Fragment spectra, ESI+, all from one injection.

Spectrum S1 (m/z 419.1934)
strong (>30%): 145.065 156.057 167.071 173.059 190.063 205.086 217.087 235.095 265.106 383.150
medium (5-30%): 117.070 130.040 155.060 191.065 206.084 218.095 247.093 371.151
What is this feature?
Reads as metal adduct ion. RT 3.6 min.

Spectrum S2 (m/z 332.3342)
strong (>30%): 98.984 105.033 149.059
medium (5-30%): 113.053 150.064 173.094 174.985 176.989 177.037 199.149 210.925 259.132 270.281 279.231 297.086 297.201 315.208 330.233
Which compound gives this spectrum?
Tentative composition C23H42N+. This scan alone may not settle the call. Some main peaks are unassigned, so the spectrum may be mixed. RT 4.9 min.

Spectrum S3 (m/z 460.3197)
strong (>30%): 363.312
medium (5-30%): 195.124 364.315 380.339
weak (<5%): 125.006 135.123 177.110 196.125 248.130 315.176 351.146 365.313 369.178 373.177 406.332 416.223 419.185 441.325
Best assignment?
Tentative composition C22H47NNaO7+. This ion alone may not settle the call. RT 6.4 min.
Fragment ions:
  m/z 363.312 C20H43O5+ (loss of C2H4NNaO2)

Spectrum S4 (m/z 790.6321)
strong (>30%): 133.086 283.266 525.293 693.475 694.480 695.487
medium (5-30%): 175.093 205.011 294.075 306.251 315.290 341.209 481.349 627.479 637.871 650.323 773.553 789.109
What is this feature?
Tentative composition C44H89NO8P+. RT 6.7 min.

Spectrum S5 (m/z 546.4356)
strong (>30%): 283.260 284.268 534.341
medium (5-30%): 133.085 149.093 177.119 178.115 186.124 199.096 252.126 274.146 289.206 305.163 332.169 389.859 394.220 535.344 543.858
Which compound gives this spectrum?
Tentative composition C30H60NO7+. RT 7.3 min.

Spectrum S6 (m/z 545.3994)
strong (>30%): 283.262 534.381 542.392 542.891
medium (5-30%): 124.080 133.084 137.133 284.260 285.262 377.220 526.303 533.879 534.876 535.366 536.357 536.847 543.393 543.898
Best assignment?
Tentative composition C28H58NaO8+. This ion alone may not settle the call. Some main peaks are unassigned, so the spectrum may be mixed. RT 7.4 min.

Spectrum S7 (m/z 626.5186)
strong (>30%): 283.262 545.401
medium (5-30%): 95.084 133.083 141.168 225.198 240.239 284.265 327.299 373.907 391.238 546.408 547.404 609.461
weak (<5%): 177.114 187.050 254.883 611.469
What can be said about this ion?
Tentative composition C33H72NO9+. RT 7.6 min.

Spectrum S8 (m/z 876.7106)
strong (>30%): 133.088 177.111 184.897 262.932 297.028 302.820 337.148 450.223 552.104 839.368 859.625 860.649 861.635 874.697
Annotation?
Tentative composition C56H94NO6+. This scan alone may not settle the call. RT 7.8 min.

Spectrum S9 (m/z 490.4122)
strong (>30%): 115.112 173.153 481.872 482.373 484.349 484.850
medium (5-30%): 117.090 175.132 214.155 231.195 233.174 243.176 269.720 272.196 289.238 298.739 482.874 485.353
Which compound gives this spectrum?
Tentative composition C27H56NO6+. This scan alone may not settle the call. Some main peaks are unassigned, so the spectrum may be mixed. RT 8.1 min.

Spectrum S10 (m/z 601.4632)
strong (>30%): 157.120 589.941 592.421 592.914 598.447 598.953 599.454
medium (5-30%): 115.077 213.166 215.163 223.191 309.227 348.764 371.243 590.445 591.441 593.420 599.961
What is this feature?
Tentative composition C32H66NaO8+. This ion alone may not settle the call. RT 8.4 min.

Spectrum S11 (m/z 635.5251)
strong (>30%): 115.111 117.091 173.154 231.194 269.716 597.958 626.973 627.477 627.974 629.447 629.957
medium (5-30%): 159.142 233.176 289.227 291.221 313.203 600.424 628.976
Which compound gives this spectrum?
Tentative composition C39H71O6+. This scan alone may not settle the call. RT 9.0 min.

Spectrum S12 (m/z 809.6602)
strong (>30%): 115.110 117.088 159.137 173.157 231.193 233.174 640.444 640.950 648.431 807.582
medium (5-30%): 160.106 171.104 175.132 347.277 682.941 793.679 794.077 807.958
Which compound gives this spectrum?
Tentative composition C56H86N2Na+. This ion alone may not settle the call. RT 9.1 min.

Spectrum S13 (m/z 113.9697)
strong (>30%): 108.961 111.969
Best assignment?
Reads as inorganic or metal-containing ion. RT 9.9 min.

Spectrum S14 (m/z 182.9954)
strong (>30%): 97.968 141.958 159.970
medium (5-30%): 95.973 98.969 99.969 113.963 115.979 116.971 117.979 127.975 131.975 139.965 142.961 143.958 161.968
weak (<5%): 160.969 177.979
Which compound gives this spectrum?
Reads as inorganic or metal-containing ion. RT 9.9 min.

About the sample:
Species: Homo sapiens
Acquired on: maXis
Run details: material: skin swab
Study: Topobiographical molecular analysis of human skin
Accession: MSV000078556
